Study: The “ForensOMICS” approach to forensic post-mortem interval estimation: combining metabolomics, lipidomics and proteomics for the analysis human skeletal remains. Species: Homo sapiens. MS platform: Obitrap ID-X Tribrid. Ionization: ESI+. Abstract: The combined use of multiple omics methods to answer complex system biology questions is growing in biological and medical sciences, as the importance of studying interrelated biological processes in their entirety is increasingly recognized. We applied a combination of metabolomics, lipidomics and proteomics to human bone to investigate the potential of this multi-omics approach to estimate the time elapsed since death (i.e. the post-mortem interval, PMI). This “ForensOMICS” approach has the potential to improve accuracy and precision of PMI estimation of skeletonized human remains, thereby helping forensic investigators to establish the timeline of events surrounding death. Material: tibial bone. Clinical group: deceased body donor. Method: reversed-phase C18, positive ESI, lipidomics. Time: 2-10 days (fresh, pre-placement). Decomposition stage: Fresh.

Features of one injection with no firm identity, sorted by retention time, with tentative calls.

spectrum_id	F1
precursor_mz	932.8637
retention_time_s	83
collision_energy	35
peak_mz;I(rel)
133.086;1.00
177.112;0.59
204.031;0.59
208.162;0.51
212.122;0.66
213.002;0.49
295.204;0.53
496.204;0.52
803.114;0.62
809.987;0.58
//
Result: Tentative composition C59H114NO6+.

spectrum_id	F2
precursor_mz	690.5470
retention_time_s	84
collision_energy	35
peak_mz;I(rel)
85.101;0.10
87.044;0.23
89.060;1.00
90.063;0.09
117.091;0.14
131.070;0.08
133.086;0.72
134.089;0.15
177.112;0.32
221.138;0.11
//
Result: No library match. No formula scored well. Fragments with one fitting formula: 133.086 C6H13O3+, 131.070 C6H11O3+, 117.091 C6H13O2+, 89.060 C4H9O2+, 87.044 C4H7O2+, 85.101 C6H13+. Often a marker: 133.086 (polyethylene glycol unit), 89.060 (polyethylene glycol unit); isomers are possible.

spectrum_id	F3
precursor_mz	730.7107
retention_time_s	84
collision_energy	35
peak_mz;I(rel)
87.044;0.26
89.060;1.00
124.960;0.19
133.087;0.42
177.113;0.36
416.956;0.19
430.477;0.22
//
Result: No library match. No formula scored well. Fragments with one fitting formula: 89.060 C4H9O2+, 87.044 C4H7O2+. Often a marker: 89.060 (polyethylene glycol unit); isomers are possible.

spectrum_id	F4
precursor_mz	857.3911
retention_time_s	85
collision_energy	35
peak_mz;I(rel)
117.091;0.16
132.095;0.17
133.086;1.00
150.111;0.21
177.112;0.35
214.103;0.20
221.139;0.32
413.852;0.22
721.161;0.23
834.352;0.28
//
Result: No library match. No formula scored well. Fragments with one fitting formula: 133.086 C6H13O3+, 117.091 C6H13O2+. Often a marker: 133.086 (polyethylene glycol unit); isomers are possible.

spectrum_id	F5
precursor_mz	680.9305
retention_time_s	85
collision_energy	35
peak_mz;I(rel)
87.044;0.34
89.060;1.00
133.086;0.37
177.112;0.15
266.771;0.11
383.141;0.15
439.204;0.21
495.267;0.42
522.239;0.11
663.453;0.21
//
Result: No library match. No formula scored well. Fragments with one fitting formula: 133.086 C6H13O3+, 89.060 C4H9O2+, 87.044 C4H7O2+. Often a marker: 133.086 (polyethylene glycol unit), 89.060 (polyethylene glycol unit); isomers are possible.

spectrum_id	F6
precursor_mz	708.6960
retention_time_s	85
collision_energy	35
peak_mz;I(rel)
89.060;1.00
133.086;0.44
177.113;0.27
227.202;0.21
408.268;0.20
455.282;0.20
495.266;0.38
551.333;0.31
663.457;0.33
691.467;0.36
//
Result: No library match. No formula scored well. Fragments with one fitting formula: 133.086 C6H13O3+, 89.060 C4H9O2+. Often a marker: 133.086 (polyethylene glycol unit), 89.060 (polyethylene glycol unit); isomers are possible. The spectrum may be mixed.

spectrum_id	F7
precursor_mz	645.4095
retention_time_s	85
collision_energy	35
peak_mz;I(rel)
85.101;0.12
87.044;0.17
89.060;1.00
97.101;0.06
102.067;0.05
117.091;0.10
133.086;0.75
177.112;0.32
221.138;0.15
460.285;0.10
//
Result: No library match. No formula scored well. Fragments with one fitting formula: 133.086 C6H13O3+, 117.091 C6H13O2+, 97.101 C7H13+, 89.060 C4H9O2+, 87.044 C4H7O2+, 85.101 C6H13+. Often a marker: 133.086 (polyethylene glycol unit), 89.060 (polyethylene glycol unit); isomers are possible.

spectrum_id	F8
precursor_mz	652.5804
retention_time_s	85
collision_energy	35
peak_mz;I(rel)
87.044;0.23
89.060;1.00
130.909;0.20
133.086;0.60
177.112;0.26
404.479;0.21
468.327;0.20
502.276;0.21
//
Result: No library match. No formula scored well. Fragments with one fitting formula: 133.086 C6H13O3+, 89.060 C4H9O2+, 87.044 C4H7O2+. Often a marker: 133.086 (polyethylene glycol unit), 89.060 (polyethylene glycol unit); isomers are possible.

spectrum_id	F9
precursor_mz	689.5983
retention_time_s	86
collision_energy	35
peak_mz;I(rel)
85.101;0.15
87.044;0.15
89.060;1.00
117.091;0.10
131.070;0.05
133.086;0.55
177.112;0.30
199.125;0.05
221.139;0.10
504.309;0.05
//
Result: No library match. No formula scored well. Fragments with one fitting formula: 133.086 C6H13O3+, 117.091 C6H13O2+, 89.060 C4H9O2+, 87.044 C4H7O2+, 85.101 C6H13+. Often a marker: 133.086 (polyethylene glycol unit), 89.060 (polyethylene glycol unit); isomers are possible.

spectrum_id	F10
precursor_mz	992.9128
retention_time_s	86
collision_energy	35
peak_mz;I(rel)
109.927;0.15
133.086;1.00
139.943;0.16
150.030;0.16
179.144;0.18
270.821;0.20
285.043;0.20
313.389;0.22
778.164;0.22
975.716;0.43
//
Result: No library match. No formula scored well. Fragments with one fitting formula: 150.030 C6H4N3O2+, 133.086 C6H13O3+. Often a marker: 133.086 (polyethylene glycol unit); isomers are possible.

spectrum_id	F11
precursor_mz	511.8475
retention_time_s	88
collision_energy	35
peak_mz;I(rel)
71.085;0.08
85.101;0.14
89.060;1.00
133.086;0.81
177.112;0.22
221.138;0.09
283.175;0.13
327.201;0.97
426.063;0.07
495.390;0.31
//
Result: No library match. No formula scored well. Fragments with one fitting formula: 133.086 C6H13O3+, 89.060 C4H9O2+, 85.101 C6H13+, 71.085 C5H11+. Often a marker: 133.086 (polyethylene glycol unit), 89.060 (polyethylene glycol unit); isomers are possible.

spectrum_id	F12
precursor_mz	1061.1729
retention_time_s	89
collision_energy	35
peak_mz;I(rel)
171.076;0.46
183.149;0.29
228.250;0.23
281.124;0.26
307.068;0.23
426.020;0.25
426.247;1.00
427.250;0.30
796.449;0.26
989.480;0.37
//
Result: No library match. No formula scored well. Fragments with one fitting formula: 171.076 C7H11N2O3+.

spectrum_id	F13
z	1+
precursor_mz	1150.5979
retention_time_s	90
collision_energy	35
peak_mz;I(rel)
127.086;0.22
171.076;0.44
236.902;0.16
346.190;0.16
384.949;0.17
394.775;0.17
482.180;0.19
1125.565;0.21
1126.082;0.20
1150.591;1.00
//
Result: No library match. No formula scored well. Fragments with one fitting formula: 171.076 C7H11N2O3+, 127.086 C6H11N2O+.

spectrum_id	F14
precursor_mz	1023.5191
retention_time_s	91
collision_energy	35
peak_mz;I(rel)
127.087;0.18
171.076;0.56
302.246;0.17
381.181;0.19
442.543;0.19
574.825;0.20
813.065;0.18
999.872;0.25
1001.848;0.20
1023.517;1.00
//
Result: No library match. No formula scored well. Fragments with one fitting formula: 171.076 C7H11N2O3+, 127.087 C6H11N2O+.

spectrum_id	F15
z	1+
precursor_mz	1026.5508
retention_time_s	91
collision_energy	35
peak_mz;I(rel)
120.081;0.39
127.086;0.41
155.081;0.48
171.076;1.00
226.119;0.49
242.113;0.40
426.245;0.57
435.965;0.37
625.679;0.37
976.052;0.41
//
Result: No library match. No formula scored well. Fragments with one fitting formula: 171.076 C7H11N2O3+, 155.081 C7H11N2O2+, 127.086 C6H11N2O+, 120.081 C8H10N+. Often a marker: 120.081 (phenylalanine immonium); isomers are possible.

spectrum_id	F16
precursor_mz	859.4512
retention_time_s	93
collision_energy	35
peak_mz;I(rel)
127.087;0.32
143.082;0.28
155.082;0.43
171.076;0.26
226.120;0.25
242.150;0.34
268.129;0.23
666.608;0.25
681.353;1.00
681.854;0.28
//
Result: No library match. No formula scored well. Fragments with one fitting formula: 171.076 C7H11N2O3+, 155.082 C7H11N2O2+, 143.082 C6H11N2O2+, 127.087 C6H11N2O+. The spectrum may be mixed.

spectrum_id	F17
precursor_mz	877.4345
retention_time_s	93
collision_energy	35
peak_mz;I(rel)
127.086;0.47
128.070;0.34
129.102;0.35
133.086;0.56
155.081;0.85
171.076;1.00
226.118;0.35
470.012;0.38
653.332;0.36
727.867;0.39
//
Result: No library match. No formula scored well. Fragments with one fitting formula: 171.076 C7H11N2O3+, 155.081 C7H11N2O2+, 133.086 C6H13O3+, 129.102 C6H13N2O+, 128.070 C6H10NO2+. Often a marker: 133.086 (polyethylene glycol unit); isomers are possible.

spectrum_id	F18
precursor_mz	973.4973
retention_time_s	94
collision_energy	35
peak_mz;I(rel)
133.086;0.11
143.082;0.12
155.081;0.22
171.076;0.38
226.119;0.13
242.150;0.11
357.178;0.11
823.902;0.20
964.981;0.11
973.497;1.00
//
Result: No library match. No formula scored well. Fragments with one fitting formula: 171.076 C7H11N2O3+, 155.081 C7H11N2O2+, 143.082 C6H11N2O2+, 133.086 C6H13O3+. Often a marker: 133.086 (polyethylene glycol unit); isomers are possible.

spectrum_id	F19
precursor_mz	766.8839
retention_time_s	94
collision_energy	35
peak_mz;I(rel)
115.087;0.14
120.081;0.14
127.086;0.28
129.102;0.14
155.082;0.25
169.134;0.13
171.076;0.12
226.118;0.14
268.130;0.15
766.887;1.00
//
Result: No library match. No formula scored well. Fragments with one fitting formula: 171.076 C7H11N2O3+, 169.134 C9H17N2O+, 155.082 C7H11N2O2+, 129.102 C6H13N2O+, 127.086 C6H11N2O+, 120.081 C8H10N+, 115.087 C5H11N2O+. Often a marker: 120.081 (phenylalanine immonium); isomers are possible.

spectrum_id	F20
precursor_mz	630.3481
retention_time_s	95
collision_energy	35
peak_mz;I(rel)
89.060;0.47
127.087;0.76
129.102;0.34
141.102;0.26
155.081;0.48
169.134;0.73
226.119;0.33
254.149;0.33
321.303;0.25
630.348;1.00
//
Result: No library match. No formula scored well. Fragments with one fitting formula: 169.134 C9H17N2O+, 155.081 C7H11N2O2+, 129.102 C6H13N2O+, 127.087 C6H11N2O+, 89.060 C4H9O2+. Often a marker: 89.060 (polyethylene glycol unit); isomers are possible.

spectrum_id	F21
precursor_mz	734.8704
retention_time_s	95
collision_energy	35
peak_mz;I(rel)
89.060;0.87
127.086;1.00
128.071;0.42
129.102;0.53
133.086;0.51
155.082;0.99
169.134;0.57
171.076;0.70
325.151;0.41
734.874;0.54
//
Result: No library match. No formula scored well. Fragments with one fitting formula: 171.076 C7H11N2O3+, 169.134 C9H17N2O+, 155.082 C7H11N2O2+, 133.086 C6H13O3+, 129.102 C6H13N2O+, 128.071 C6H10NO2+, 127.086 C6H11N2O+, 89.060 C4H9O2+. Often a marker: 133.086 (polyethylene glycol unit), 89.060 (polyethylene glycol unit); isomers are possible.

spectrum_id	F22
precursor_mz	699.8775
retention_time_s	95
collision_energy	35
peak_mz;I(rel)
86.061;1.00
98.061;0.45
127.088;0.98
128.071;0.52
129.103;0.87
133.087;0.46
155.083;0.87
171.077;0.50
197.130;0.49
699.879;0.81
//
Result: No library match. No formula scored well. Fragments with one fitting formula: 98.061 C5H8NO+, 86.061 C4H8NO+.

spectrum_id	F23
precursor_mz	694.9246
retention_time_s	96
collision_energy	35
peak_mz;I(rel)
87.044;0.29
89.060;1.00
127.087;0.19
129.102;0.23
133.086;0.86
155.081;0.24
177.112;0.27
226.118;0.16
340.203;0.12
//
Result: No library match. No formula scored well. Fragments with one fitting formula: 155.081 C7H11N2O2+, 133.086 C6H13O3+, 129.102 C6H13N2O+, 127.087 C6H11N2O+, 89.060 C4H9O2+, 87.044 C4H7O2+. Often a marker: 133.086 (polyethylene glycol unit), 89.060 (polyethylene glycol unit); isomers are possible. The spectrum may be mixed.

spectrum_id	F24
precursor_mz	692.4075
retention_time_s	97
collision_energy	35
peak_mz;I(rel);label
87.044;0.37;C4H7O2+
89.060;1.00;C4H9O2+
99.044;0.26;C5H7O2+
127.087;0.26;
129.102;0.25;
133.086;0.91;C6H13O3+
155.081;0.35;
177.112;0.27;C8H17O4+
226.119;0.27;C12H18O4+•
675.380;0.99;C30H59O16+ (NH3 lost)
//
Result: Ion C30H62NO16+, likely [M+NH4]+ of C30H58O16; structure open. A better scan would help confirm this. (p = 0.91)

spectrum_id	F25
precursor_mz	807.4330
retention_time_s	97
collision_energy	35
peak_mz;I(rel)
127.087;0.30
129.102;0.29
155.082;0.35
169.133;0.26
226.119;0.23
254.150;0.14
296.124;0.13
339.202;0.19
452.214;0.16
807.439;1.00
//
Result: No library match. No formula scored well. Fragments with one fitting formula: 169.133 C9H17N2O+, 155.082 C7H11N2O2+, 129.102 C6H13N2O+, 127.087 C6H11N2O+.

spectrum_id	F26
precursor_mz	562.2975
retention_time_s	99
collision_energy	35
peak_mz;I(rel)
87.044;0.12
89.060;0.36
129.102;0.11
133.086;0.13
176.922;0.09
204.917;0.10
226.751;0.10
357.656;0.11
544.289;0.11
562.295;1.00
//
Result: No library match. No formula scored well. Fragments with one fitting formula: 133.086 C6H13O3+, 129.102 C6H13N2O+, 89.060 C4H9O2+, 87.044 C4H7O2+. Often a marker: 133.086 (polyethylene glycol unit), 89.060 (polyethylene glycol unit); isomers are possible.

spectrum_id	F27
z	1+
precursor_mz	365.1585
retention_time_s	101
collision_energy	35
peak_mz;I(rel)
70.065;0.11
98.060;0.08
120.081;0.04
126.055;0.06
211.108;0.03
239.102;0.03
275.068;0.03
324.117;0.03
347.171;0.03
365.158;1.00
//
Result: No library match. No formula scored well. Fragments with one fitting formula: 126.055 C6H8NO2+, 120.081 C8H10N+, 98.060 C5H8NO+, 70.065 C4H8N+. Often a marker: 120.081 (phenylalanine immonium), 70.065 (proline immonium); isomers are possible.

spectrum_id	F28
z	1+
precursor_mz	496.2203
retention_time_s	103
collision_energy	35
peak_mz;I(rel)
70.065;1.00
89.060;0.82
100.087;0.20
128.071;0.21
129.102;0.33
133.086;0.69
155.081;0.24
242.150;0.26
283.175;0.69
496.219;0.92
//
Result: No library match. No formula scored well. Fragments with one fitting formula: 155.081 C7H11N2O2+, 133.086 C6H13O3+, 129.102 C6H13N2O+, 128.071 C6H10NO2+, 100.087 C4H10N3+, 89.060 C4H9O2+, 70.065 C4H8N+. Often a marker: 133.086 (polyethylene glycol unit), 89.060 (polyethylene glycol unit), 70.065 (proline immonium); isomers are possible.

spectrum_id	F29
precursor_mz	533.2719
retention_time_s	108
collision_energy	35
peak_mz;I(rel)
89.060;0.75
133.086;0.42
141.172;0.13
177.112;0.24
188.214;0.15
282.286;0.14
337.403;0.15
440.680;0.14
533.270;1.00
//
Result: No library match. Candidate ion formulas, none certain: C27H42NaO9+ (51% of fragment height). Fragments with one fitting formula: 133.086 C6H13O3+, 89.060 C4H9O2+. Often a marker: 133.086 (polyethylene glycol unit), 89.060 (polyethylene glycol unit); isomers are possible.

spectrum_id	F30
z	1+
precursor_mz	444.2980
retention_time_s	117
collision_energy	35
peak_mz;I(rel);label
89.060;0.86;C4H9O2+
121.065;0.88;C8H9O+
123.047;0.33;C4H11O2S+
133.086;0.41;C6H13O3+
147.065;0.35;C6H11O4+
250.193;0.33;
315.180;1.00;
402.823;0.37;
427.307;0.68;
433.741;0.39;
//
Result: Tentative composition C20H46NO7S+. A better scan would help confirm this. (p = 0.85) The spectrum may be mixed.

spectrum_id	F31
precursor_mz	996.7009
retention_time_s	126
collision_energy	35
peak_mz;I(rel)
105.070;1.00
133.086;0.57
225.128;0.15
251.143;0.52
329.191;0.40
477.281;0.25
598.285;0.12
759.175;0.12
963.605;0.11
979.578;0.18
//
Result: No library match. No formula scored well. Fragments with one fitting formula: 133.086 C6H13O3+, 105.070 C8H9+. Often a marker: 133.086 (polyethylene glycol unit); isomers are possible. The spectrum may be mixed.

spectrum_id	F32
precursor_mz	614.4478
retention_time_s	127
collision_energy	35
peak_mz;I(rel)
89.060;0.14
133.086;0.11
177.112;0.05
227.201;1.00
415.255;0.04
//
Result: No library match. No formula scored well. Fragments with one fitting formula: 133.086 C6H13O3+, 89.060 C4H9O2+.

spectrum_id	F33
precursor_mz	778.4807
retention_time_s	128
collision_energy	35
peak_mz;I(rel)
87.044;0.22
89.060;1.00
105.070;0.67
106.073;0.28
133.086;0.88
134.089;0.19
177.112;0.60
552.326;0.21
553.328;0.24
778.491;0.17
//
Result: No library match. No formula scored well. Fragments with one fitting formula: 133.086 C6H13O3+, 105.070 C8H9+, 89.060 C4H9O2+, 87.044 C4H7O2+. Often a marker: 133.086 (polyethylene glycol unit), 89.060 (polyethylene glycol unit); isomers are possible. The spectrum may be mixed.

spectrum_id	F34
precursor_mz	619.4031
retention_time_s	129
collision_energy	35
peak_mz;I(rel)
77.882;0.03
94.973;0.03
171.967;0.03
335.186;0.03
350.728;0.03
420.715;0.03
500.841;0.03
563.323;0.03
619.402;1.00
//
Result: Ion formula C30H60NaO11+; adduct and structure open. Another ion of the same compound would help confirm this.
